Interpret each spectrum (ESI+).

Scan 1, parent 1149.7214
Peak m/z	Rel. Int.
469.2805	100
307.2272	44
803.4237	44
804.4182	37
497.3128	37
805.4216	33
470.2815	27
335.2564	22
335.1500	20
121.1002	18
Fragments with one fitting formula: 121.1002 C9H13+. No confident formula. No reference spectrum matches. Eluted at 13.5 min.

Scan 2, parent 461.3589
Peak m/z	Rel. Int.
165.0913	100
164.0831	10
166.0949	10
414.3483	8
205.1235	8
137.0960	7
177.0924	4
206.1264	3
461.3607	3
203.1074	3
Tentative composition C29H49O4+. (p = 0.69). Eluted at 12.4 min.
Chance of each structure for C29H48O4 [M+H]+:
  0.30 13'-carboxy-alpha-tocopherol, Cc1c(C)c2c(c(C)c1O)CCC(C)(CCCC(C)CCCC(C)CCCC(C)C(=O)O)O2
  0.70 something else
Peaks:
  137.0960: C9H13O+
  164.0831: C10H12O2+•
  165.0913: C10H13O2+
  461.3607: precursor

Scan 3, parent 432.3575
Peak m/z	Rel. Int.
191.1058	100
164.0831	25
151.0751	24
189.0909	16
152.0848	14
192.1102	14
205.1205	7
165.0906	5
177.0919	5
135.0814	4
Ranked ion formulas (unconfirmed): C24H51NO3P+, score 0.09. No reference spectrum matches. Eluted at 13.8 min.

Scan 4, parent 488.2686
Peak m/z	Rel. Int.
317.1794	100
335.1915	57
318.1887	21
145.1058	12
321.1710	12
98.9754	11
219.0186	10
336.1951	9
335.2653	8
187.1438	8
No confident formula. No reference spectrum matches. Eluted at 12.9 min.

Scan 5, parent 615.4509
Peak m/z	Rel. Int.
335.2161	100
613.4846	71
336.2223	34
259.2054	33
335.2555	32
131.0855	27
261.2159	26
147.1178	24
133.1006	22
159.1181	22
Fragments with one fitting formula: 133.1006 C10H13+, 131.0855 C10H11+. No confident formula. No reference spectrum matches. Eluted at 13.0 min.

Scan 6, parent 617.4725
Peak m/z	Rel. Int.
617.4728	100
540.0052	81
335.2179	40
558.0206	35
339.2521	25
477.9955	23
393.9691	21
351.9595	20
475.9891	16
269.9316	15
Tentative composition C36H66NaO6+. A better scan would help confirm this. Much of the strong signal is not assigned to this ion. Eluted at 13.7 min.

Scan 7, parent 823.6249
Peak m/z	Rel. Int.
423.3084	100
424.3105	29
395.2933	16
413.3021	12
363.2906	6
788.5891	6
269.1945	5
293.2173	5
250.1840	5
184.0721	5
Tentative composition C46H88NaO10+. A better scan would help confirm this. (p = 0.79). Eluted at 12.7 min.
Peaks:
  363.2906: C23H39O3+

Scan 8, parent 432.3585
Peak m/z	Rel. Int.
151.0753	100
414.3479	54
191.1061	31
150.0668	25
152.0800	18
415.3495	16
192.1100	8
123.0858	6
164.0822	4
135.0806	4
Ranked ion formulas (unconfirmed): C24H51NO3P+, score 0.11. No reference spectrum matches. Eluted at 12.5 min.

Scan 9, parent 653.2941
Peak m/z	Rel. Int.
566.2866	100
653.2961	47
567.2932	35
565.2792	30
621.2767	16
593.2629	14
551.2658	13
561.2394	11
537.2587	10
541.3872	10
Ion C37H41N4O7+, likely [M+H]+ of C37H40N4O7; structure open. Eluted at 13.5 min.

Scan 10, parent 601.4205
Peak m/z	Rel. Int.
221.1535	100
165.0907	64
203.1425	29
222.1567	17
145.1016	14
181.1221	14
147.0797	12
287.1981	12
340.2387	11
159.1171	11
Tentative composition C40H57O4+. (p = 0.79). Eluted at 12.9 min.
Peaks:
  145.1016: C11H13+
  147.0797: C10H11O+
  159.1171: C12H15+
  165.0907: C10H13O2+
  181.1221: C11H17O2+
  203.1425: C14H19O+
  221.1535: C14H21O2+
  340.2387: C23H32O2+•

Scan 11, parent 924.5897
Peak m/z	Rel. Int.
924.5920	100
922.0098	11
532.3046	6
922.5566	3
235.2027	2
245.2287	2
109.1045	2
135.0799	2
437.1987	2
Tentative composition C50H87NO12P+. A better scan would help confirm this. Eluted at 13.8 min.

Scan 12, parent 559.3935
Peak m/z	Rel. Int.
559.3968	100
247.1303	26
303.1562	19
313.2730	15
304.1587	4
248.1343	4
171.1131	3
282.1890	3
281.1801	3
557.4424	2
Tentative composition C32H56NaO6+. Eluted at 14.3 min.
Peaks:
  247.1303: C13H20NaO3+
  303.1562: C16H24NaO4+
  313.2730: C19H37O3+
  559.3968: precursor

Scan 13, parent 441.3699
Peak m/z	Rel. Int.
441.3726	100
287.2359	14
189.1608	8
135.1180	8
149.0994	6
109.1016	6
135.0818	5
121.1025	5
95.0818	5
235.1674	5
Ion C30H49O2+, likely [M+H]+ of C30H48O2; structure open. Eluted at 13.3 min.

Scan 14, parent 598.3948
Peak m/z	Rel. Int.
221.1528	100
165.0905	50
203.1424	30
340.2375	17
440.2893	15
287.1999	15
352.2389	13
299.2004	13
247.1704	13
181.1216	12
No confident formula. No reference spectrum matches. Eluted at 13.3 min.

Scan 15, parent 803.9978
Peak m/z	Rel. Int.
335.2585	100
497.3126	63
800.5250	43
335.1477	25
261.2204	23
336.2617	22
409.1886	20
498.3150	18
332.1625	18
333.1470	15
No confident formula. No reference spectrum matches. Eluted at 14.3 min.

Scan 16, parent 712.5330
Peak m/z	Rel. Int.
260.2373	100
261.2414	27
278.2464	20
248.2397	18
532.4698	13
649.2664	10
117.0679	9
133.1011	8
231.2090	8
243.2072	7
Tentatively the lipid HexCer 34:3;O3 (C40H73NO9, [M+H]+). A better scan would help confirm this. (p = 0.89). Eluted at 12.6 min.
Peaks:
  133.1011: C10H13+
  260.2373: C18H30N+
  278.2464: C18H32NO+
  532.4698: C34H62NO3+

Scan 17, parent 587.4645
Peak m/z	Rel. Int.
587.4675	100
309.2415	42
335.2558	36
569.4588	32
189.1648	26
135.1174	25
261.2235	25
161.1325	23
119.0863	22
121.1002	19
Tentative composition C37H63O5+. Eluted at 14.0 min.
Peaks:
  119.0863: C9H11+
  121.1002: C9H13+
  135.1174: C10H15+
  161.1325: C12H17+
  309.2415: C19H33O3+
  335.2558: C21H35O3+
  587.4675: precursor

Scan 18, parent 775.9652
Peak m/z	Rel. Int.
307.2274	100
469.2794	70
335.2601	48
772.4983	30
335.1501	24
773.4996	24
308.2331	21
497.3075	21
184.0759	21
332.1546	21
No confident formula. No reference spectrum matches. Eluted at 13.5 min.

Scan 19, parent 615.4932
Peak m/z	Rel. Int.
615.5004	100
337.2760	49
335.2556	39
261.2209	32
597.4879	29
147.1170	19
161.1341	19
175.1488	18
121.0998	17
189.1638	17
Ion formula C39H67O5+; adduct and structure open. A better scan would help confirm this. Eluted at 13.5 min.

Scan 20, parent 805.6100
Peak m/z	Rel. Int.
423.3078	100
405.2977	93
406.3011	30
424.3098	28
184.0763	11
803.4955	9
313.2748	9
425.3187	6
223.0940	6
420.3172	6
Tentative composition C46H86NaO9+. This ion alone may not settle the call. (p = 0.65). Eluted at 12.7 min.
Peaks:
  223.0940: C10H16NaO4+
  313.2748: C19H37O3+

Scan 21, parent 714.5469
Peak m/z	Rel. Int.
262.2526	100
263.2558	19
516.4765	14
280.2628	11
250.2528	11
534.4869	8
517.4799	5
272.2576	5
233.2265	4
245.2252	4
Ion C40H76NO9+, likely [M+H]+ of C40H75NO9; structure open. (p = 0.99). Eluted at 13.4 min.
Peaks:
  250.2528: C17H32N+
  262.2526: C18H32N+
  272.2576: C16H34NO2+
  280.2628: C18H34NO+
  516.4765: C34H62NO2+
  534.4869: C34H64NO3+

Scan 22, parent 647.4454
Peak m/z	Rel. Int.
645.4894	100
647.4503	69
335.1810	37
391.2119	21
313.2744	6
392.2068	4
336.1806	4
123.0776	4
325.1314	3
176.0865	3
Tentative composition C36H64NaO8+. A better scan would help confirm this. Eluted at 13.9 min.

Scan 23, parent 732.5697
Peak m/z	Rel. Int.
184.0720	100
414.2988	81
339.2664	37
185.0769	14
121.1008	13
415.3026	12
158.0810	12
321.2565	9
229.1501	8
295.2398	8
Fragments with one fitting formula: 158.0810 C7H12NO3+, 121.1008 C9H13+. No confident formula. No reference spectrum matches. Eluted at 14.2 min.

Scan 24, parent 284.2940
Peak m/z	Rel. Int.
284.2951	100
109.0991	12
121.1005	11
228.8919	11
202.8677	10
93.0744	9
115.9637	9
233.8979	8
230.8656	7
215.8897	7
Tentative composition C18H38NO+. A better scan would help confirm this. Eluted at 12.2 min.

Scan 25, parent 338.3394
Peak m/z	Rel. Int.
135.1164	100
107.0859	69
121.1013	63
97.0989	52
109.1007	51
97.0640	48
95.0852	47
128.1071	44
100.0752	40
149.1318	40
Ion C22H44NO+, likely [M+H]+ of C22H43NO; structure open. (p = 0.97). Eluted at 13.9 min.
Peaks:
  95.0852: C7H11+
  97.0640: C6H9O+
  100.0752: C5H10NO+
  107.0859: C8H11+
  109.1007: C8H13+
  121.1013: C9H13+
  128.1071: C7H14NO+
  135.1164: C10H15+
  149.1318: C11H17+

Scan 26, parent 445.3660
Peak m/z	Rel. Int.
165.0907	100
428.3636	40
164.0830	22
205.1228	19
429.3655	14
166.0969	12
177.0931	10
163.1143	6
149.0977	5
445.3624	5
Ion C29H49O3+, likely [M+H]+ of C29H48O3; structure open. (p = 0.85). Eluted at 13.2 min.
Chance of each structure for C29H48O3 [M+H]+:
  0.17 Cc1c(C)c2c(c(C)c1O)CC(=O)C(C)(CCCC(C)CCCC(C)CCCC(C)C)O2
  0.06 Cc1c(C)c2c(c(C)c1O)CCC(C)(CCCC(C)CCCC(C)CCCC1(C)CO1)O2 (in silico)
  0.77 something else
Peaks:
  164.0830: C10H12O2+•
  165.0907: C10H13O2+
  205.1228: C13H17O2+
  428.3636: C29H48O2+•
  445.3624: precursor

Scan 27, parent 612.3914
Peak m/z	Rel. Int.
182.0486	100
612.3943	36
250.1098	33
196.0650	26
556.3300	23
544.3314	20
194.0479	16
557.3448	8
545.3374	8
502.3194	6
Precursor loses C4H8 to 556.3300, C5H8 to 544.3314. No confident formula. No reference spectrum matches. Eluted at 14.0 min.

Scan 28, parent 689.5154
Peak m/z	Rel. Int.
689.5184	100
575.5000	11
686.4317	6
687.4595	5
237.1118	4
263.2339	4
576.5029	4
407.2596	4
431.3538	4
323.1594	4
Tentative composition C37H74N2O7P+. A better scan would help confirm this. Eluted at 13.8 min.

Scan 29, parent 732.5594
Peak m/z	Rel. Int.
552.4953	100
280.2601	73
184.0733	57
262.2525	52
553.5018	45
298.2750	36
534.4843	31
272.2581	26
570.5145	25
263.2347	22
No confident formula. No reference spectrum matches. Eluted at 12.7 min.

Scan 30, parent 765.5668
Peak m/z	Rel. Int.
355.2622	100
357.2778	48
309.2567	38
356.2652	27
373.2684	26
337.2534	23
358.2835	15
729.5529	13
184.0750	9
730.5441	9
Tentative composition C48H77O7+. A better scan would help confirm this. (p = 0.73). Eluted at 13.1 min.
Chance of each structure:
  0.16 CC(CCC(=O)OC1CCC2(C)C(C1)CC(O)C1C2CCC2(C)C(C(C)CCC(=O)O)CCC12)C1CCC2C3C(=O)CC4CC(O)CCC4(C)C3CCC12C as [M+H]+
  0.06 CC(CCC(=O)O)C1CCC2C3C(O)CC4CC(OC(=O)CCC(C)C5CCC6C7C(O)CC8CC(O)CCC8(C)C7CC(O)C56C)CCC4(C)C3CCC12C as [M+H-H2O]+
  0.78 something else
Peaks:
  309.2567: C23H33+
  337.2534: C24H33O+
  355.2622: C24H35O2+
  357.2778: C24H37O2+

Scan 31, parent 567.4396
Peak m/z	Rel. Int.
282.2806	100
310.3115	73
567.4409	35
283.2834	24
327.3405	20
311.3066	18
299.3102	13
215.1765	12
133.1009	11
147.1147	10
Fragments with one fitting formula: 133.1009 C10H13+. No confident formula. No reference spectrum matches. Eluted at 13.5 min.

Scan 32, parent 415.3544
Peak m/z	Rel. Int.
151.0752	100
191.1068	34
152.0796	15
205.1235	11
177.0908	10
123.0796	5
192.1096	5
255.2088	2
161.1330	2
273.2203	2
Ion C28H47O2+, likely [M+H]+ of C28H46O2; structure open. (p = 0.70). Eluted at 12.5 min.
Chance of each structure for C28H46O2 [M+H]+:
  0.25 CC(C)=CCCC(C)CCCC(C)CCCC1(C)CCc2cc(O)c(C)c(C)c2O1
  0.13 CC(C)=CCCC(C)CCCC(C)CCCC1(C)CCc2c(C)c(O)cc(C)c2O1
  0.62 something else
Peaks:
  123.0796: C8H11O+
  151.0752: C9H11O2+
  177.0908: C11H13O2+
  191.1068: C12H15O2+

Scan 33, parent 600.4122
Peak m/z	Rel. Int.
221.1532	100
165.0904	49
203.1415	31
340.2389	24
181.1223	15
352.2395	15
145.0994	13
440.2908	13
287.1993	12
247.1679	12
No confident formula. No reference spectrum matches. Eluted at 13.0 min.

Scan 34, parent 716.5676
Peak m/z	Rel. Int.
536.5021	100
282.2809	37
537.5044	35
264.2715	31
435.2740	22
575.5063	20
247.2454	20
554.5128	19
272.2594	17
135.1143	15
Ion C40H78NO9+, likely [M+H]+ of C40H77NO9; structure open. A better scan would help confirm this. (p = 0.71). Eluted at 13.8 min.
Peaks:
  272.2594: C16H34NO2+
  536.5021: C34H66NO3+
  554.5128: C34H68NO4+

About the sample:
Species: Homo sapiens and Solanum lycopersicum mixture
Acquired on: maXis
Preparation in this study: Extraction in 70/30 MeOH/water, Oasis HLB SPE, resuspension with amitriptyline internal standard. UHPLC on Kinetex C18 or C18 polar columns, Maxis II qTOF, positive mode, triplicate injections.
Extract: 70/30 methanol/water, SPE Oasis HLB
Serum percent: 0
Material: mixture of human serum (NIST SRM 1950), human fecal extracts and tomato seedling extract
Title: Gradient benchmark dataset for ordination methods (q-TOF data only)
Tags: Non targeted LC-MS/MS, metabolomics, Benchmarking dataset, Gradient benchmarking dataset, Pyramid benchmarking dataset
